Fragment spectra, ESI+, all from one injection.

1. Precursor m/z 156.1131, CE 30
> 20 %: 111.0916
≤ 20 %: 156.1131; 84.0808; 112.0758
Ion C7H14N3O+, likely [M+H]+ of C7H13N3O; structure open. Eluted at 184 s.
Fragment ions: 156.1131 C7H14N3O+ (precursor); 112.0758 C6H10NO+ (CH4N2 lost); 111.0916 C6H11N2+ (CH3NO lost); 84.0808 C5H10N+ (C2H4N2O lost)

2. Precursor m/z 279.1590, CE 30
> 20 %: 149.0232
Tentatively Dibutyl phthalate, CCCCOC(=O)c1ccccc1C(=O)OCCCC or a related isomer (C16H22O4, [M+H]+). Likely class: Benzene and substituted derivatives. Eluted at 192 s.
Ranked candidates for C16H22O4 [M+H]+: Dibutyl phthalate, CCCCOC(=O)c1ccccc1C(=O)OCCCC (0.44); Diisobutyl phthalate, CC(C)COC(=O)c1ccccc1C(=O)OCC(C)C (0.05); Octyl hydrogen phthalate, CCCCCCCCOC(=O)c1ccccc1C(=O)O (0.04); Butyl isobutyl phthalate, CCCCOC(=O)c1ccccc1C(=O)OCC(C)C (0.03); something else (0.44)
Fragment ions: 149.0232 C8H5O3+

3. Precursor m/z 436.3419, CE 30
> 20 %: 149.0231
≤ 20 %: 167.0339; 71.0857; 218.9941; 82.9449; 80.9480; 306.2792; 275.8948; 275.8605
Ion C26H46NO4+, likely [M+NH4]+ of C26H42O4; structure open. Eluted at 184 s.
Ranked candidates for C26H42O4 [M+NH4]+: Dinonyl phthalate, CCCCCCCCCOC(=O)c1ccccc1C(=O)OCCCCCCCCC (0.11); Octyl decyl phthalate, CCCCCCCCCCOC(=O)c1ccccc1C(=O)OCCCCCCCC (0.05); 1-O-heptyl 2-O-undecyl benzene-1,2-dicarboxylate, CCCCCCCCCCCOC(=O)c1ccccc1C(=O)OCCCCCCC (0.04); bis(2-ethylheptyl) benzene-1,2-dicarboxylate, CCCCCC(CC)COC(=O)c1ccccc1C(=O)OCC(CC)CCCCC (0.03); something else (0.77)
Fragment ions: 306.2792 C20H36NO+; 167.0339 C8H7O4+; 149.0231 C8H5O3+; 71.0857 C5H11+

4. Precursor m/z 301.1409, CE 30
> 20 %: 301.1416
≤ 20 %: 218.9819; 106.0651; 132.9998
Ion formula C16H22NaO4+; adduct and structure open. A better scan would help confirm this. Eluted at 189 s.

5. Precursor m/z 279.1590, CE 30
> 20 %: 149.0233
Tentatively Dibutyl phthalate, CCCCOC(=O)c1ccccc1C(=O)OCCCC or a related isomer (C16H22O4, [M+H]+). Likely class: Benzene and substituted derivatives. Eluted at 194 s.
Ranked candidates for C16H22O4 [M+H]+: Dibutyl phthalate, CCCCOC(=O)c1ccccc1C(=O)OCCCC (0.44); Diisobutyl phthalate, CC(C)COC(=O)c1ccccc1C(=O)OCC(C)C (0.06); Octyl hydrogen phthalate, CCCCCCCCOC(=O)c1ccccc1C(=O)O (0.05); something else (0.45)
Fragment ions: 149.0233 C8H5O3+

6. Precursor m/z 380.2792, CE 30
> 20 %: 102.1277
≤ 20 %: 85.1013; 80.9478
Tentative composition C22H38NO4+. Eluted at 193 s.
Fragment ions: 102.1277 C6H16N+; 85.1013 C6H13+

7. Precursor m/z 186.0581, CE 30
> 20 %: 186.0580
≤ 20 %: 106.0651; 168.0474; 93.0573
Tentative composition C8H12NO2S+. This spectrum alone may not be enough to confirm it. Eluted at 188 s.
Fragment ions: 186.0580 C8H12NO2S+ (precursor); 168.0474 C8H10NOS+ (H2O lost); 106.0651 C7H8N+ (CH4O2S lost); 93.0573 C6H7N+•

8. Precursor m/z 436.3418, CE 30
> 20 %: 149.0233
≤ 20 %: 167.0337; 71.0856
Ion C26H46NO4+, likely [M+NH4]+ of C26H42O4; structure open. Likely class: Benzene and substituted derivatives. Eluted at 190 s.
Ranked candidates for C26H42O4 [M+NH4]+: Dinonyl phthalate, CCCCCCCCCOC(=O)c1ccccc1C(=O)OCCCCCCCCC (0.11); Octyl decyl phthalate, CCCCCCCCCCOC(=O)c1ccccc1C(=O)OCCCCCCCC (0.05); 1-O-heptyl 2-O-undecyl benzene-1,2-dicarboxylate, CCCCCCCCCCCOC(=O)c1ccccc1C(=O)OCCCCCCC (0.04); bis(2-ethylheptyl) benzene-1,2-dicarboxylate, CCCCCC(CC)COC(=O)c1ccccc1C(=O)OCC(CC)CCCCC (0.03); something else (0.77)
Fragment ions: 167.0337 C8H7O4+; 149.0233 C8H5O3+; 71.0856 C5H11+

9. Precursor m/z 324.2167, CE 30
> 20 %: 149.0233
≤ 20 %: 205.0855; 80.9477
Ion C18H30NO4+, likely [M+NH4]+ of C18H26O4; structure open. Likely class: Benzene and substituted derivatives. Eluted at 194 s.
Ranked candidates for C18H26O4 [M+NH4]+: 1-O-butyl 2-O-hexyl benzene-1,2-dicarboxylate, CCCCCCOC(=O)c1ccccc1C(=O)OCCCC (0.12); something else (0.88)
Fragment ions: 149.0233 C8H5O3+

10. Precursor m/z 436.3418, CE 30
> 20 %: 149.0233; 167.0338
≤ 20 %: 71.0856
Ion C26H46NO4+, likely [M+NH4]+ of C26H42O4; structure open. Likely class: Benzene and substituted derivatives. Eluted at 195 s.
Ranked candidates for C26H42O4 [M+NH4]+: Dinonyl phthalate, CCCCCCCCCOC(=O)c1ccccc1C(=O)OCCCCCCCCC (0.11); Octyl decyl phthalate, CCCCCCCCCCOC(=O)c1ccccc1C(=O)OCCCCCCCC (0.05); 1-O-heptyl 2-O-undecyl benzene-1,2-dicarboxylate, CCCCCCCCCCCOC(=O)c1ccccc1C(=O)OCCCCCCC (0.04); bis(2-ethylheptyl) benzene-1,2-dicarboxylate, CCCCCC(CC)COC(=O)c1ccccc1C(=O)OCC(CC)CCCCC (0.03); something else (0.77)
Fragment ions: 167.0338 C8H7O4+; 149.0233 C8H5O3+; 71.0856 C5H11+

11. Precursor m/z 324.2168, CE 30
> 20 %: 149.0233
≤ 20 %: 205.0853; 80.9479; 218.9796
Ion C18H30NO4+, likely [M+NH4]+ of C18H26O4; structure open. Likely class: Benzene and substituted derivatives. Eluted at 185 s.
Ranked candidates for C18H26O4 [M+NH4]+: 1-O-butyl 2-O-hexyl benzene-1,2-dicarboxylate, CCCCCCOC(=O)c1ccccc1C(=O)OCCCC (0.12); something else (0.88)
Fragment ions: 149.0233 C8H5O3+

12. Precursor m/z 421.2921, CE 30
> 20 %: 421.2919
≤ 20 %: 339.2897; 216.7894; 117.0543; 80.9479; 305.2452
Tentative composition C23H42NaO5+. Eluted at 191 s.
Fragment ions: 421.2919 C23H42NaO5+ (precursor); 339.2897 C21H39O3+ (C2H3NaO2 lost); 305.2452 C18H34NaO2+; 117.0543 C5H9O3+

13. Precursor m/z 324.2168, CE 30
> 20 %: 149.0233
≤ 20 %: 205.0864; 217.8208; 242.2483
Ion C18H30NO4+, likely [M+NH4]+ of C18H26O4; structure open. Likely class: Benzene and substituted derivatives. Eluted at 189 s.
Ranked candidates for C18H26O4 [M+NH4]+: 1-O-butyl 2-O-hexyl benzene-1,2-dicarboxylate, CCCCCCOC(=O)c1ccccc1C(=O)OCCCC (0.10); something else (0.90)
Fragment ions: 149.0233 C8H5O3+

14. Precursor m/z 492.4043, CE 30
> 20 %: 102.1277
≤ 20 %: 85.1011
Tentative composition C30H54NO4+. Eluted at 192 s.
Fragment ions: 102.1277 C6H16N+; 85.1011 C6H13+

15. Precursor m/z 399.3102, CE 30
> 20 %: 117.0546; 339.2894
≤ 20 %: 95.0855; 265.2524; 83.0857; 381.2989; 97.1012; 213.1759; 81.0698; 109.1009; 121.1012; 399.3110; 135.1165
Tentative composition C23H43O5+. Eluted at 189 s.
Fragment ions: 399.3110 C23H43O5+ (precursor); 381.2989 C23H41O4+ (H2O lost); 339.2894 C21H39O3+ (C2H4O2 lost); 265.2524 C18H33O+; 135.1165 C10H15+; 121.1012 C9H13+; 117.0546 C5H9O3+; 109.1009 C8H13+; 97.1012 C7H13+; 95.0855 C7H11+; 83.0857 C6H11+; 81.0698 C6H9+

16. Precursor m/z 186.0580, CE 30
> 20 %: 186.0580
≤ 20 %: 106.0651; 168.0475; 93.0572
Tentative composition C8H12NO2S+. This spectrum alone may not be enough to confirm it. Eluted at 193 s.
Fragment ions: 186.0580 C8H12NO2S+ (precursor); 168.0475 C8H10NOS+ (H2O lost); 106.0651 C7H8N+ (CH4O2S lost); 93.0572 C6H7N+•

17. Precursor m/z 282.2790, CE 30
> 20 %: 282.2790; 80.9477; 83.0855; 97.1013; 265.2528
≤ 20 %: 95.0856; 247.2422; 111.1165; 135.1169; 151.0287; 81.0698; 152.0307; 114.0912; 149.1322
Ion formula C18H36NO+; adduct and structure open. Likely class: Fatty Acyls. Eluted at 195 s.
Fragment ions: 282.2790 C18H36NO+ (precursor); 265.2528 C18H33O+ (NH3 lost); 247.2422 C18H31+ (H2O + NH3 lost); 149.1322 C11H17+; 135.1169 C10H15+; 114.0912 C6H12NO+; 111.1165 C8H15+; 97.1013 C7H13+; 95.0856 C7H11+; 83.0855 C6H11+; 81.0698 C6H9+

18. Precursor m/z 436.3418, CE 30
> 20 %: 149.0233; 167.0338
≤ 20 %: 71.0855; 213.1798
Ion C26H46NO4+, likely [M+NH4]+ of C26H42O4; structure open. Likely class: Benzene and substituted derivatives. Eluted at 193 s.
Ranked candidates for C26H42O4 [M+NH4]+: Dinonyl phthalate, CCCCCCCCCOC(=O)c1ccccc1C(=O)OCCCCCCCCC (0.11); Octyl decyl phthalate, CCCCCCCCCCOC(=O)c1ccccc1C(=O)OCCCCCCCC (0.05); 1-O-heptyl 2-O-undecyl benzene-1,2-dicarboxylate, CCCCCCCCCCCOC(=O)c1ccccc1C(=O)OCCCCCCC (0.04); bis(2-ethylheptyl) benzene-1,2-dicarboxylate, CCCCCC(CC)COC(=O)c1ccccc1C(=O)OCC(CC)CCCCC (0.03); something else (0.77)
Fragment ions: 167.0338 C8H7O4+; 149.0233 C8H5O3+; 71.0855 C5H11+

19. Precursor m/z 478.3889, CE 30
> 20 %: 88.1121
Tentative composition C29H52NO4+. Eluted at 193 s.
Fragment ions: 88.1121 C5H14N+

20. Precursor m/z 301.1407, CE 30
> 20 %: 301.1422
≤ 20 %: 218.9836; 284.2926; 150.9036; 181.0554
Ion formula C16H22NaO4+; adduct and structure open. A better scan would help confirm this. Eluted at 186 s.

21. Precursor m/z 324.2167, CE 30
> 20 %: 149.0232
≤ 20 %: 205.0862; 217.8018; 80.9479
Ion C18H30NO4+, likely [M+NH4]+ of C18H26O4; structure open. Likely class: Benzene and substituted derivatives. Eluted at 192 s.
Ranked candidates for C18H26O4 [M+NH4]+: 1-O-butyl 2-O-hexyl benzene-1,2-dicarboxylate, CCCCCCOC(=O)c1ccccc1C(=O)OCCCC (0.12); something else (0.88)
Fragment ions: 149.0232 C8H5O3+

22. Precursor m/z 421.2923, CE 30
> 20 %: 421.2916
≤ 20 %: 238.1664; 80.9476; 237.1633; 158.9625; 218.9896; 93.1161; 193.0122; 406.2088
Tentative composition C23H42NaO5+. A better scan would help confirm this. Eluted at 194 s.

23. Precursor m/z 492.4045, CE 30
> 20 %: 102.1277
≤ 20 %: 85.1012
Tentative composition C30H54NO4+. Eluted at 195 s.
Fragment ions: 102.1277 C6H16N+; 85.1012 C6H13+

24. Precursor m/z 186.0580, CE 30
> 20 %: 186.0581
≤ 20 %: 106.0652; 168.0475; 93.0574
Tentative composition C8H12NO2S+. This spectrum alone may not be enough to confirm it. Eluted at 185 s.
Fragment ions: 186.0581 C8H12NO2S+ (precursor); 168.0475 C8H10NOS+ (H2O lost); 106.0652 C7H8N+ (CH4O2S lost); 93.0574 C6H7N+•

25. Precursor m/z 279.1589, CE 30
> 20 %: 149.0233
Ion C16H23O4+, likely [M+H]+ of C16H22O4; structure open. Likely class: Benzene and substituted derivatives. Eluted at 187 s.
Ranked candidates for C16H22O4 [M+H]+: Dibutyl phthalate, CCCCOC(=O)c1ccccc1C(=O)OCCCC (0.30); Diisobutyl phthalate, CC(C)COC(=O)c1ccccc1C(=O)OCC(C)C (0.11); Octyl hydrogen phthalate, CCCCCCCCOC(=O)c1ccccc1C(=O)O (0.07); something else (0.52)
Fragment ions: 149.0233 C8H5O3+

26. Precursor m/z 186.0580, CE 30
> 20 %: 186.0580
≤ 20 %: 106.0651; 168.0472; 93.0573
Tentative composition C8H12NO2S+. This spectrum alone may not be enough to confirm it. Eluted at 191 s.
Fragment ions: 186.0580 C8H12NO2S+ (precursor); 168.0472 C8H10NOS+ (H2O lost); 106.0651 C7H8N+ (CH4O2S lost); 93.0573 C6H7N+•

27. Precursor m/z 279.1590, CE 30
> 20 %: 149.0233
Ion C16H23O4+, likely [M+H]+ of C16H22O4; structure open. Likely class: Benzene and substituted derivatives. Eluted at 189 s.
Ranked candidates for C16H22O4 [M+H]+: Dibutyl phthalate, CCCCOC(=O)c1ccccc1C(=O)OCCCC (0.44); Diisobutyl phthalate, CC(C)COC(=O)c1ccccc1C(=O)OCC(C)C (0.11); Octyl hydrogen phthalate, CCCCCCCCOC(=O)c1ccccc1C(=O)O (0.07); something else (0.38)
Fragment ions: 149.0233 C8H5O3+

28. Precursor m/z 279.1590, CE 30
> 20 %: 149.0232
Tentatively Dibutyl phthalate, CCCCOC(=O)c1ccccc1C(=O)OCCCC or a related isomer (C16H22O4, [M+H]+). Likely class: Benzene and substituted derivatives. Eluted at 185 s.
Ranked candidates for C16H22O4 [M+H]+: Dibutyl phthalate, CCCCOC(=O)c1ccccc1C(=O)OCCCC (0.44); Diisobutyl phthalate, CC(C)COC(=O)c1ccccc1C(=O)OCC(C)C (0.05); Octyl hydrogen phthalate, CCCCCCCCOC(=O)c1ccccc1C(=O)O (0.04); something else (0.47)
Fragment ions: 149.0232 C8H5O3+

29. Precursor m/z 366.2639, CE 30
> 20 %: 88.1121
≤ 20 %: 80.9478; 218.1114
Tentative composition C21H36NO4+. Eluted at 183 s.
Fragment ions: 88.1121 C5H14N+

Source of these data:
Sample origin: Homo sapiens
MS platform: Thermo Q Exactive HF hybrid Orbitrap
Treatment: fatty acid supplementation
Method: reversed phase C18, positive mode
Material: iPSC-derived cardiomyocytes
Mass range: lowmz
Time: 6 days
Genotype: HADHA mutant
Dataset: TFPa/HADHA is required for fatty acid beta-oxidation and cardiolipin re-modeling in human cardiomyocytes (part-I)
